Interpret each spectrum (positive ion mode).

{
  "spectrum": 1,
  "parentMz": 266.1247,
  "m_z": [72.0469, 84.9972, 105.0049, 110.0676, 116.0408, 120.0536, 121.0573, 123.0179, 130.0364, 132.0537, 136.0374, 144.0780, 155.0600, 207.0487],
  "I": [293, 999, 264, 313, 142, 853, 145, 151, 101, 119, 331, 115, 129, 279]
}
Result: No formula scored well. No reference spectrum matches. Observed at 2.0 min.

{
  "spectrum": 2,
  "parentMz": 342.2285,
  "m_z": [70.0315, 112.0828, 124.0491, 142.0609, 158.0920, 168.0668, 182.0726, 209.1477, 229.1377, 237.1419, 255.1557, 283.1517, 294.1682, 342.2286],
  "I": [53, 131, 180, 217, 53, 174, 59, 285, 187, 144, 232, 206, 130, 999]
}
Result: Fragments with one fitting formula: 142.0609 C5H8N3O2+. No formula scored well. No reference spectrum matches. Observed at 2.0 min.

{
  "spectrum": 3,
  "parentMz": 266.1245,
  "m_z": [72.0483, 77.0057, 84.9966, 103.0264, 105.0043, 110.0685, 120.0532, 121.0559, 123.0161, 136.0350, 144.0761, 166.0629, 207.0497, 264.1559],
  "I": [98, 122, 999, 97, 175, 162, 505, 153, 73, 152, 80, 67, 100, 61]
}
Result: Neutral losses: C3H9N to 207.0497. Fragments with one fitting formula: 144.0761 C5H10N3O2+. No formula scored well. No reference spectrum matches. Observed at 2.0 min.

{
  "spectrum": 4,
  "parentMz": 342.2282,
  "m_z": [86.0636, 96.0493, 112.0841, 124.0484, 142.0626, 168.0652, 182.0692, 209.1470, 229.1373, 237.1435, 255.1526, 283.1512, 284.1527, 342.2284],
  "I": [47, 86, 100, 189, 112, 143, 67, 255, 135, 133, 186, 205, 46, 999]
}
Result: No formula scored well. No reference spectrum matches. Observed at 2.0 min.

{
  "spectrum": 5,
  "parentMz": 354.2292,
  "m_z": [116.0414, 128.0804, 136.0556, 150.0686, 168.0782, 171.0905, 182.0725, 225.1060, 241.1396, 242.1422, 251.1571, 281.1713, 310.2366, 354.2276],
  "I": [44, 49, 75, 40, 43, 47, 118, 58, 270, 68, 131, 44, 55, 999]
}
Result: No formula scored well. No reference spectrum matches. Observed at 2.0 min.

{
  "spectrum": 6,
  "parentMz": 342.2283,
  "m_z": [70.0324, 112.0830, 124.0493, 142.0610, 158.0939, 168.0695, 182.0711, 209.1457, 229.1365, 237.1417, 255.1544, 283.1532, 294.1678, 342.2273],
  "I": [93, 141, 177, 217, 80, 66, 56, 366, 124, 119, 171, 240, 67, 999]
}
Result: Neutral losses: C3H9N to 283.1532. Fragments with one fitting formula: 142.0610 C5H8N3O2+. No formula scored well. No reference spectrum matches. Observed at 2.0 min.

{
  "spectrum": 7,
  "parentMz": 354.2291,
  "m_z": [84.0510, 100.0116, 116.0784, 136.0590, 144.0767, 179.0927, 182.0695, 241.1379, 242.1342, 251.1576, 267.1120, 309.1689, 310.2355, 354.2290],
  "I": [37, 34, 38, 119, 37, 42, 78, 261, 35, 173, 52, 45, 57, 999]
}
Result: Fragments with one fitting formula: 144.0767 C5H10N3O2+. No formula scored well. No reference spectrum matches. Observed at 2.1 min.

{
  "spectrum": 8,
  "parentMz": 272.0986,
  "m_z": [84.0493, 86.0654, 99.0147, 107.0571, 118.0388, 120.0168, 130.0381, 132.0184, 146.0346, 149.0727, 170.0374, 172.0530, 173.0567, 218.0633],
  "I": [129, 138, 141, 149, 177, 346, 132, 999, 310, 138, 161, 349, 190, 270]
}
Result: No formula scored well. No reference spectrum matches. Observed at 2.1 min.

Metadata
Organism: Clitocybe Gray Group
MS platform: impact HD
Material: mushroom fruiting body tissue
Extract: methanol
Setting: wild collected, mushroom festival, rural
Title: Mount Pisgah Mushrooms 2019 Samples
Tags: Mushrooms, Mount Pisgah
MassIVE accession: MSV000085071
